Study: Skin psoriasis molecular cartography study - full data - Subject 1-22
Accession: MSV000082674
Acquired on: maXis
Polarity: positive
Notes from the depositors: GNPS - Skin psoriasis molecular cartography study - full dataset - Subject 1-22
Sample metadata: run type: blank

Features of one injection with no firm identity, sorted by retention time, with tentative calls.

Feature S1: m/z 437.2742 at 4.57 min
83.0863; 3.6 / 99.0795; 29.9 <C6H11O+> / 103.0393; 21.9 <C4H7O3+> / 115.0739; 6.2 / 147.0639; 8.5 <C6H11O4+> /
157.1211; 100.0 <C9H17O2+> / 158.1241; 11.6 / 175.1329; 11.0 <C9H19O3+> / 205.1058; 11.5 <C9H17O5+> / 215.1632; 20.0 <C12H23O3+> /
216.1664; 5.7 / 223.1161; 6.0 <C9H19O6+> / 263.1471; 4.4 <C12H23O6+ (loss of C9H18O3)> / 281.1566; 3.5
Ion C21H41O9+, likely [M+H]+ of C21H40O9; structure open. Confidence 0.86.
Structure candidates for C21H40O9 [M+H]+, most likely first: C=CCOCC(C)OCC(C)OCC(C)OCC(C)OCCOCCOCC(=O)O (in silico): 10%; not listed: 90%

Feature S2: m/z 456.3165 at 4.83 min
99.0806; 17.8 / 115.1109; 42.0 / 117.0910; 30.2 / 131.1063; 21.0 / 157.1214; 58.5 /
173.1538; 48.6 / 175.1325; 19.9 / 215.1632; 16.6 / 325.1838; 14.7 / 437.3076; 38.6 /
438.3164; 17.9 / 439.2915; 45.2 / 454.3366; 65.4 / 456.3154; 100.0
Precursor loses NH3 to 439.2915.

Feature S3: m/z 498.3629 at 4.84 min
99.0801; 18.4 <C6H11O+> / 115.1132; 18.4 / 117.0889; 24.8 / 131.0702; 28.2 <C6H11O3+> / 133.0866; 25.0 <C6H13O3+> /
157.1221; 40.1 <C9H17O2+> / 173.1509; 23.1 / 175.1321; 16.2 <C9H19O3+> / 233.1765; 12.5 <C15H23NO+•> / 311.1678; 15.1 <C13H27O8+ (loss of C11H25NO)> /
481.3380; 40.5 <C24H49O9+ (loss of NH3)> / 483.3144; 35.8 / 483.3478; 29.0 / 498.3627; 100.0 <precursor>
Tentative composition C24H52NO9+. This spectrum alone may not be enough to confirm it. Confidence 0.56.

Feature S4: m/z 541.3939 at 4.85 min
115.0753; 7.1 <C6H11O2+> / 117.0905; 100.0 <C6H13O2+> / 118.0942; 6.1 / 175.1318; 87.7 <C9H19O3+> / 176.1353; 10.0 /
233.1743; 48.1 <C12H25O4+> / 234.1752; 6.9 / 251.1843; 5.1 <C12H27O5+> / 291.2163; 19.8 <C15H31O5+> / 292.2202; 4.5 /
309.2271; 4.7 <C15H33O6+> / 349.2571; 9.5 <C18H37O6+ (loss of C9H20O4)> / 367.2674; 6.0 <C18H39O7+ (loss of C9H18O3)> / 541.3956; 53.8 <precursor>
Likely PPG (9), CC(O)COC(C)COC(C)COC(C)COC(C)COC(C)COC(C)COC(C)COC(C)CO (C27H56O10, [M+H]+). Class: Organooxygen compounds. Confidence 0.82.
Structure candidates for C27H56O10 [M+H]+, most likely first: PPG (9), CC(O)COC(C)COC(C)COC(C)COC(C)COC(C)COC(C)COC(C)COC(C)CO: 82%; not listed: 18%

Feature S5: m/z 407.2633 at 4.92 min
99.0802; 35.3 <C6H11O+> / 100.0834; 4.2 / 101.0956; 4.8 <C6H13O+> / 115.0747; 9.0 <C6H11O2+> / 117.0539; 8.6 <C5H9O3+> /
117.0904; 7.4 <C6H13O2+> / 157.1218; 100.0 <C9H17O2+> / 158.1251; 10.6 / 175.0959; 5.1 <C8H15O4+> / 175.1315; 7.6 <C9H19O3+> /
215.1622; 13.9 / 233.1404; 3.9 / 251.1476; 8.7 <C11H23O6+ (loss of C9H16O2)> / 407.2602; 8.3 <precursor>
Ion C20H39O8+, likely [M+H]+ of C20H38O8; structure open. Confidence 0.87.

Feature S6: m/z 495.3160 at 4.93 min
99.0794; 33.3 <C6H11O+> / 101.0967; 4.5 <C6H13O+> / 103.0387; 7.0 <C4H7O3+> / 115.0755; 8.0 <C6H11O2+> / 117.0899; 5.6 <C6H13O2+> /
133.0850; 4.2 <C6H13O3+> / 147.0661; 5.2 <C6H11O4+> / 157.1212; 100.0 <C9H17O2+> / 158.1248; 7.7 / 175.1312; 4.7 /
205.1055; 9.1 <C9H17O5+> / 215.1631; 20.1 <C12H23O3+> / 223.1152; 5.5 / 281.1586; 6.5 <C12H25O7+>
Ion C24H47O10+, likely [M+H]+ of C24H46O10; structure open. Confidence 0.88.

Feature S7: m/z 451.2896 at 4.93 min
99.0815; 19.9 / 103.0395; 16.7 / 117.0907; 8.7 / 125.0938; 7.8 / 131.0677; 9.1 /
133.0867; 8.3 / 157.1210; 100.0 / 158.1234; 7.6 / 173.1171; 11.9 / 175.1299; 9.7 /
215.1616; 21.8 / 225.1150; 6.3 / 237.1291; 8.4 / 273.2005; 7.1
Fragments with one fitting formula: 103.0395 C4H7O3+, 99.0815 C6H11O+.

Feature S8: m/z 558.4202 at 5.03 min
115.0751; 30.7 <C6H11O2+> / 117.0911; 62.1 <C6H13O2+> / 131.0698; 31.7 <C6H11O3+> / 157.1195; 26.3 / 175.1321; 45.2 <C9H19O3+> /
215.1624; 13.7 <C12H23O3+> / 233.1735; 29.2 <C12H25O4+> / 291.2159; 14.7 <C15H31O5+> / 503.3193; 13.0 / 541.3965; 74.0 <C27H57O10+ (loss of NH3)> /
542.3950; 24.7 / 556.3729; 75.9 / 556.4011; 59.9 / 558.4221; 100.0 <precursor>
Tentative composition C27H60NO10+. Confidence 0.58.
Structure candidates for C27H56O10 [M+NH4]+, most likely first: PPG (9), CC(O)COC(C)COC(C)COC(C)COC(C)COC(C)COC(C)COC(C)COC(C)CO: 18%; not listed: 82%

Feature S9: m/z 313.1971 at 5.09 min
99.0810; 0.8 <C6H11O+> / 105.0330; 0.9 <C7H5O+> / 105.0721; 0.7 / 131.0677; 0.7 / 137.1276; 0.7 /
149.0577; 11.3 / 150.0558; 0.7 / 174.0886; 0.7 / 209.1202; 1.3 / 237.1162; 1.3 /
271.1498; 2.0 <C12H24NaO5+ (loss of C3H6)> / 295.1883; 1.1 <C15H28NaO4+ (loss of H2O)> / 311.1843; 0.9 / 313.1976; 100.0 <precursor>
Tentative composition C15H30NaO5+. Another ion of the same compound would help confirm this. Confidence 0.67.

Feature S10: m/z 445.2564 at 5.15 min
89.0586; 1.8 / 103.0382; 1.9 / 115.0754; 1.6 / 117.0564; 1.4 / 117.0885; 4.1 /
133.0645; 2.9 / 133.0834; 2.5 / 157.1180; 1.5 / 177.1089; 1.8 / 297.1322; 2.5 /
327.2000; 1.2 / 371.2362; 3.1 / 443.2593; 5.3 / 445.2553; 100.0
Fragments with one fitting formula: 103.0382 C4H7O3+, 89.0586 C4H9O2+.

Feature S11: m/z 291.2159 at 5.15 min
99.0792; 100.0 <C6H11O+ (loss of C9H20O4)> / 100.0815; 12.0 / 107.0690; 11.2 <C4H11O3+ (loss of C11H20O2)> / 115.0761; 21.5 <C6H11O2+ (loss of C9H20O3)> / 117.0926; 11.2 /
139.0311; 10.0 / 157.1227; 88.7 <C9H17O2+ (loss of C6H14O3)> / 158.1281; 13.2 / 175.1336; 19.5 <C9H19O3+ (loss of C6H12O2)> / 215.1714; 9.4 /
262.0934; 9.6 / 272.1433; 11.7 / 289.1646; 10.2 / 291.2146; 71.1 <precursor>
Tentative composition C15H31O5+. Confidence 0.67.

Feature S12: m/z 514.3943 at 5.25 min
101.0962; 4.6 <C6H13O+> / 117.0913; 14.7 <C6H13O2+> / 131.1063; 53.1 <C7H15O2+> / 132.1080; 4.9 / 157.1208; 7.9 /
173.1521; 6.5 <C10H21O2+> / 175.1306; 10.2 / 189.1471; 18.1 <C10H21O3+> / 207.1584; 6.9 <C10H23O4+> / 233.1743; 5.3 <C12H25O4+> /
497.3696; 46.4 <C25H53O9+ (loss of NH3)> / 498.3718; 15.8 / 512.3828; 5.5 / 514.3939; 100.0 <precursor>
Tentative composition C25H56NO9+. This spectrum alone may not be enough to confirm it. Confidence 0.54.
Structure candidates for C25H52O9 [M+NH4]+, most likely first: CCCCCCCCCOCCOCCOCCOCCOCCOCCOCCOCCO: 25%; not listed: 75%

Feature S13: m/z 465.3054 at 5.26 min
99.0800; 36.6 <C6H11O+> / 101.0948; 7.9 <C6H13O+> / 115.0748; 7.5 <C6H11O2+> / 117.0535; 7.6 <C5H9O3+> / 117.0904; 7.3 <C6H13O2+> /
157.1211; 100.0 <C9H17O2+> / 158.1252; 8.5 / 175.0967; 4.9 <C8H15O4+> / 175.1309; 4.4 / 215.1631; 23.5 <C12H23O3+> /
233.1365; 3.8 / 251.1448; 4.2 / 291.1773; 4.3 / 465.3051; 4.5 <precursor>
Ion C23H45O9+, likely [M+H]+ of C23H44O9; structure open. Confidence 0.76.

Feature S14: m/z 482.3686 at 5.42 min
89.0598; 9.5 <C4H9O2+> / 99.0804; 37.7 <C6H11O+> / 101.0955; 12.6 <C6H13O+> / 103.0380; 11.3 <C4H7O3+> / 115.0756; 15.5 <C6H11O2+> /
117.0906; 40.4 <C6H13O2+> / 133.0835; 15.4 / 157.1211; 100.0 <C9H17O2+> / 158.1259; 16.1 / 175.1320; 31.6 <C9H19O3+> /
215.1632; 38.0 <C12H23O3+> / 465.3413; 71.7 <C24H49O8+ (loss of NH3)> / 466.3442; 19.0 / 482.3694; 76.3 <precursor>
Ion C24H52NO8+, likely [M+NH4]+ of C24H48O8; structure open. Confidence 0.83.

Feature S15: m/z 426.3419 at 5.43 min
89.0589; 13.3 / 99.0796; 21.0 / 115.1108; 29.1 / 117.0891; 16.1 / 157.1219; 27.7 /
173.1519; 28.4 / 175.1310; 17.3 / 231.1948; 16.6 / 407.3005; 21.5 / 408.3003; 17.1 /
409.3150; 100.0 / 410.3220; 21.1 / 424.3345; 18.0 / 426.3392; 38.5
Precursor loses NH3 to 409.3150. Fragments with one fitting formula: 89.0589 C4H9O2+.
